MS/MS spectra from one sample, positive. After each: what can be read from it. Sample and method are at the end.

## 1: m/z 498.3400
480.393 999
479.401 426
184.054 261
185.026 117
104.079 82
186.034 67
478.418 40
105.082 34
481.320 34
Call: Best ion formula, uncertain: C27H48NO7+. A better scan would help confirm this. Much of the strong signal is not assigned to this ion. RT = 15.8 min

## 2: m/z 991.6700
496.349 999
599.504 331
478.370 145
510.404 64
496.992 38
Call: Best ion formula, uncertain: C48H101N2O14P2+. A better scan would help confirm this. RT = 15.9 min

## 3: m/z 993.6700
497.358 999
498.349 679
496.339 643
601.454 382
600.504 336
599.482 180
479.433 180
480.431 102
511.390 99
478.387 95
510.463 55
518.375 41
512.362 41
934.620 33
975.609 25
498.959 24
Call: Best ion formula, uncertain: C48H101N2O14P2+. The selected precursor is its M+2 isotope peak. RT = 16.0 min

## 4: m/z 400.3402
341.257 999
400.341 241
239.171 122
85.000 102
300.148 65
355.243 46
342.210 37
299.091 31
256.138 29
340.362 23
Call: Best ion formula, uncertain: C23H46NO4+. A better scan would help confirm this. RT = 16.1 min

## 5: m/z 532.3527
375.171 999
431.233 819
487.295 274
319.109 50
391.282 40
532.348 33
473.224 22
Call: Neutral losses: C2H7N to 487.295. Formula candidates: C31H51NO4P+, score 0.33. RT = 16.1 min

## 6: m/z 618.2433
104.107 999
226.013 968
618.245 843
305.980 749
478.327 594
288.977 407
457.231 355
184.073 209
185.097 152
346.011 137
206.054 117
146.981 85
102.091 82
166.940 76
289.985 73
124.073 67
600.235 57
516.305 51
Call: Fragments with one fitting formula: 104.107 C5H14NO+, 102.091 C5H12NO+. Formula candidates: C26H46NNaO10PS+, score 0.15. RT = 16.2 min

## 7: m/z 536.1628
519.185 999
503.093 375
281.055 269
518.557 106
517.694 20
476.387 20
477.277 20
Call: Likely siloxane background ion. A better scan would help confirm this. RT = 16.3 min

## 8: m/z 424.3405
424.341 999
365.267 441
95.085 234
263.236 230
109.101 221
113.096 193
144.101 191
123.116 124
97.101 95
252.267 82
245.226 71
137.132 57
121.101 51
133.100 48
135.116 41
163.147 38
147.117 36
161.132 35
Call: Best ion formula, uncertain: C25H46NO4+. Likely class: Fatty Acyls. RT = 16.4 min.
Fragment ions: 95.085: C7H11+; 97.101: C7H13+; 109.101: C8H13+; 113.096: C7H13O+; 121.101: C9H13+; 123.116: C9H15+; 133.100: C10H13+; 135.116: C10H15+; 137.132: C10H17+; 144.101: C7H14NO2+; 147.117: C11H15+; 161.132: C12H17+; 163.147: C12H19+; 245.226: C18H29+ (C7H17NO4 lost); 252.267: C17H34N+ (C8H12O4 lost); 263.236: C18H31O+ (C7H15NO3 lost); 365.267: C22H37O4+ (C3H9N lost); 424.341: C25H46NO4+ (precursor)

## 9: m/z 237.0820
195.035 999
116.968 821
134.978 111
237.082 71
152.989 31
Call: Reads as calcium adduct ion (CaC8H21O3S+). RT = 16.5 min

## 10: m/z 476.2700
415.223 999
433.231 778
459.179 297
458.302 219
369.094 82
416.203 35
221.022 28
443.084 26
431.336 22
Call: A weak lead: LPE 16:0, C21H44NO7P, [M+Na]+. RT = 16.6 min.
Fragment ions: 415.223: C19H37NaO6P+ (C2H7NO lost); 433.231: C19H39NaO7P+ (C2H5N lost)

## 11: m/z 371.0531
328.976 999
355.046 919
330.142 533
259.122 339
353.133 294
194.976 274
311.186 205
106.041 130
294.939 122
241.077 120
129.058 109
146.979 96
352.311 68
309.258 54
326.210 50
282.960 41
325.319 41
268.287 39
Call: Likely metal adduct ion. A better scan would help confirm this. RT = 16.6 min

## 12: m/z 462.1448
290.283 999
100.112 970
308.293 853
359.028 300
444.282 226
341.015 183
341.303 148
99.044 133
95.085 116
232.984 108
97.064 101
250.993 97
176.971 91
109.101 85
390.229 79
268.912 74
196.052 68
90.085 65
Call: Fragments with one fitting formula: 109.101 C8H13+, 100.112 C6H14N+, 97.064 C6H9O+, 95.085 C7H11+. RT = 16.7 min

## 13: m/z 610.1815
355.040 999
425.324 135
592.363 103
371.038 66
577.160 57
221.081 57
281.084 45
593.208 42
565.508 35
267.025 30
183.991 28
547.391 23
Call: Likely siloxane background ion. A better scan would help confirm this. RT = 16.7 min

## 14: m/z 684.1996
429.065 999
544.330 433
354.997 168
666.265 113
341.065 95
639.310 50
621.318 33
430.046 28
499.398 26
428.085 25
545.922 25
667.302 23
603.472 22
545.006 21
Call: Likely siloxane background ion. A better scan would help confirm this. RT = 16.9 min

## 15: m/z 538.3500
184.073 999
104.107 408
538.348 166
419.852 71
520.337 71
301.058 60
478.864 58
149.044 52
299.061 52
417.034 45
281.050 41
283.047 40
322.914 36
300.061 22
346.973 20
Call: Probably LPC 18:1;O, C26H52NO8P, as [M+H]+. RT = 17.0 min.
Fragment ions: 104.107: C5H14NO+; 149.044: C5H9O5+; 184.073: C5H15NO4P+; 520.337: C26H51NO7P+ (H2O lost); 538.348: C26H53NO8P+ (precursor)

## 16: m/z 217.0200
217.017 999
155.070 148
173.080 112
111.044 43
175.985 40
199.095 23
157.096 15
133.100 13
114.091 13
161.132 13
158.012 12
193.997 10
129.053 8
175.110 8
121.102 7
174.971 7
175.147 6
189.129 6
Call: No annotation. RT = 17.0 min

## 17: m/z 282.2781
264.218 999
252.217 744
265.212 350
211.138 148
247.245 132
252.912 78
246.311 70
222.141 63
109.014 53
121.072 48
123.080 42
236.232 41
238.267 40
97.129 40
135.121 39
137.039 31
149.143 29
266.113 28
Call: Best ion formula, uncertain: C18H36NO+. A better scan would help confirm this. Much of the strong signal is not assigned to this ion. RT = 17.1 min

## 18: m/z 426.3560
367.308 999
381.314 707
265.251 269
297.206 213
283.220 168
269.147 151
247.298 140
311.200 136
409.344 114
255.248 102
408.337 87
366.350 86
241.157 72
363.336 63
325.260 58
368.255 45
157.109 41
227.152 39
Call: Best ion formula, uncertain: C25H48NO4+. RT = 17.1 min

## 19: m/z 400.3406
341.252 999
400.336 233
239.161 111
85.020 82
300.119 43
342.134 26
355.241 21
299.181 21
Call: Best ion formula, uncertain: C23H46NO4+. Much of the strong signal is not assigned to this ion. RT = 17.2 min

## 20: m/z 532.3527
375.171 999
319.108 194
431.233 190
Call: Formula candidates: C31H51NO4P+, score 0.41. RT = 17.2 min

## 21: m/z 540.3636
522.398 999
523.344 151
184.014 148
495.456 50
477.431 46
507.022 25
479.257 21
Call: Composition C26H55NO8P+; not identified further. A better scan would help confirm this. Much of the strong signal is not assigned to this ion. RT = 17.3 min

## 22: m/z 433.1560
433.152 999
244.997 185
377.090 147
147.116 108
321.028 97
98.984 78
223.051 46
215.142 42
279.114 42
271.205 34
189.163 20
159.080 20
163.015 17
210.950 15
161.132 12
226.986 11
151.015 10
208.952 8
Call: Fragments with one fitting formula: 161.132 C12H17+, 147.116 C11H15+. RT = 17.4 min

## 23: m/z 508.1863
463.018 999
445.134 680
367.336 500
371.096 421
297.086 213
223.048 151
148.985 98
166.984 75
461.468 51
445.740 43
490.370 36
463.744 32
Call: Likely siloxane background ion. A better scan would help confirm this. RT = 17.5 min

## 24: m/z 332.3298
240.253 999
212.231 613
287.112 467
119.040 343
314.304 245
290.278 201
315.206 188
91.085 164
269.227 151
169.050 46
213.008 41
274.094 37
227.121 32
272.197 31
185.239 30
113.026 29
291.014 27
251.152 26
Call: Composition C23H42N+; not identified further. A better scan would help confirm this. RT = 17.6 min

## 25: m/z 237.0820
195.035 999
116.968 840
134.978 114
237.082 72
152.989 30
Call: Reads as calcium adduct ion (CaC8H21O3S+). RT = 17.6 min

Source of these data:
Species: Mus musculus
Acquired on: LTQ Orbitrap Velos
This injection: method: lipidomics LC-MS/MS positive mode, LTQ Orbitrap Velos; material: lung; time: 1 days
Project: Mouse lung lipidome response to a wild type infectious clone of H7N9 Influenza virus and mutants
Tags: omics, lipidomics, H7N9
